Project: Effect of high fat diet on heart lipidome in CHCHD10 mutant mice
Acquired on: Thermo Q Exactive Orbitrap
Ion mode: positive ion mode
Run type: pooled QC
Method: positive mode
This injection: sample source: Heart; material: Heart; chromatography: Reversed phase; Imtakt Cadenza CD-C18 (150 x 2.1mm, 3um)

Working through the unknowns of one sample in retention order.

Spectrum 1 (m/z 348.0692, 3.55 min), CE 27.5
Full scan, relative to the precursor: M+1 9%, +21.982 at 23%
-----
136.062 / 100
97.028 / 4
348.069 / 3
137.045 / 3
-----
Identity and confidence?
Tentatively adenosine 5'-monophosphate, Nc1ncnc2c1ncn2C1OC(COP(=O)(O)O)C(O)C1O (C10H14N5O7P, [M+H]+). Estimated probability 0.58.
Fragment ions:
  97.028: C5H5O2+
  136.062: C5H6N5+
  348.069: precursor
Ranked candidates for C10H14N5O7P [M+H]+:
  adenosine 5'-monophosphate, Nc1ncnc2c1ncn2C1OC(COP(=O)(O)O)C(O)C1O (58%)
  3'-AMP, Nc1ncnc2c1ncn2C1OC(CO)C(OP(=O)(O)O)C1O (3%)
  none of these (39%)

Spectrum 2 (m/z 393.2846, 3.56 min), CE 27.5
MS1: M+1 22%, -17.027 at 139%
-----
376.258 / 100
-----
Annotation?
Composition C21H37N4O3+; not identified further. A better scan would help confirm this. Estimated probability 0.95.
Fragment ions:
  376.258: C21H34N3O3+

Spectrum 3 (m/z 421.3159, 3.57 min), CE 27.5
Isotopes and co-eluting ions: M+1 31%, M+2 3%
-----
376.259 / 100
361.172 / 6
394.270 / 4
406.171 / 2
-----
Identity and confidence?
Neutral losses: C2H7N to 376.259. Formula candidates: C23H41N4O3+ (58% of fragment height). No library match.

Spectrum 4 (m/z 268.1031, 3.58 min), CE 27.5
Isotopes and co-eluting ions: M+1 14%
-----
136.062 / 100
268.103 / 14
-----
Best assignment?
Tentatively Adenosine, Nc1ncnc2c1ncn2C1OC(CO)C(O)C1O or a related isomer (C10H13N5O4, [M+H]+). Estimated probability 0.52.
Fragment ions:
  136.062: C5H6N5+
  268.103: precursor
Ranked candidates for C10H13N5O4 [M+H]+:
  Adenosine, Nc1ncnc2c1ncn2C1OC(CO)C(O)C1O (27%)
  2-(hydroxymethyl)-5-(2-imino-1H-purin-9-yl)oxolane-3,4-diol, N=c1nc2c(c[nH]1)ncn2C1OC(CO)C(O)C1O (6%)
  2-(6-aminopurin-9-yl)-5-methoxyoxolane-3,4-diol, COC1OC(n2cnc3c(N)ncnc32)C(O)C1O (3%)
  none of these (64%)

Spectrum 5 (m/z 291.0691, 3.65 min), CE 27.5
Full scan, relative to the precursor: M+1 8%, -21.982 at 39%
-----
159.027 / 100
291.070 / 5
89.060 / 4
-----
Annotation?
Tentatively Inosine, O=c1nc[nH]c2c1ncn2C1OC(CO)C(O)C1O or a related isomer (C10H12N4O5, [M+Na]+). Estimated probability 0.66.
Fragment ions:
  89.060: C4H9O2+
  159.027: C5H4N4NaO+
  291.070: precursor
Ranked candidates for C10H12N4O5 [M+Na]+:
  Inosine, O=c1nc[nH]c2c1ncn2C1OC(CO)C(O)C1O (49%)
  none of these (51%)

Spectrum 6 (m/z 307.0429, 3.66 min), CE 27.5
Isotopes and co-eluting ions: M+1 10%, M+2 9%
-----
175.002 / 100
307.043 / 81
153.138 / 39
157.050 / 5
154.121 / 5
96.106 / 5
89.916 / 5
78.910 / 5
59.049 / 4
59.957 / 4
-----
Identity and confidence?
Neutral losses: C5H8O4 to 175.002. No formula scored well. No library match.

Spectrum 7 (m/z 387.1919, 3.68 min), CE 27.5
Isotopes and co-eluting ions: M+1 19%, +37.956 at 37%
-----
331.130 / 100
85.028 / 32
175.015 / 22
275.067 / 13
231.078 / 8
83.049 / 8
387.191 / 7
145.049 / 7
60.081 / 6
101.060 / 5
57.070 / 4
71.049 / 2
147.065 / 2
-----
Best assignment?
Tentative composition C21H27N2O5+. Estimated probability 0.75.
Fragment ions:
  60.081: C3H10N+
  83.049: C5H7O+
  85.028: C4H5O2+
  101.060: C5H9O2+
  145.049: C6H9O4+
  275.067: C13H11N2O5+
  331.130: C17H19N2O5+
  387.191: precursor

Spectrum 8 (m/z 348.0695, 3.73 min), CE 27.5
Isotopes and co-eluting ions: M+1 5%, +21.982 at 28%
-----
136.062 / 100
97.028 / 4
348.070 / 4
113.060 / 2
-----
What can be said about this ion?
Tentatively adenosine 5'-monophosphate, Nc1ncnc2c1ncn2C1OC(COP(=O)(O)O)C(O)C1O or a related isomer (C10H14N5O7P, [M+H]+). Estimated probability 0.64.
Fragment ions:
  97.028: C5H5O2+
  136.062: C5H6N5+
  348.070: precursor
Ranked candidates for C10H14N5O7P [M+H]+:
  adenosine 5'-monophosphate, Nc1ncnc2c1ncn2C1OC(COP(=O)(O)O)C(O)C1O (41%)
  2'-Adenylic acid, Nc1ncnc2c1ncn2C1OC(CO)C(O)C1OP(=O)(O)O (6%)
  3'-AMP, Nc1ncnc2c1ncn2C1OC(CO)C(OP(=O)(O)O)C1O (5%)
  none of these (48%)
